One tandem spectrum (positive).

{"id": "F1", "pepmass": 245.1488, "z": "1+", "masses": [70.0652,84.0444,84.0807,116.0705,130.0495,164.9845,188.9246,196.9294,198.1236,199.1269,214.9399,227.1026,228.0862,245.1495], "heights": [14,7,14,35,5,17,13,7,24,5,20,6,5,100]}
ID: Best ion formula, uncertain: C11H21N2O4+. This scan alone may not settle the call. Observed at 46 s.

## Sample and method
Organism: Ursus thibetanus
Instrument: Q Exactive
Preparation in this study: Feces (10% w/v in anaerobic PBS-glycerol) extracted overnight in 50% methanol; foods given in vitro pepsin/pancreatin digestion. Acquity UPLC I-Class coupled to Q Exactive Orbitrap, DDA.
Extract: 50% methanol
Method: LC-MS/MS, Q Exactive, DDA
Material: feces
Dataset: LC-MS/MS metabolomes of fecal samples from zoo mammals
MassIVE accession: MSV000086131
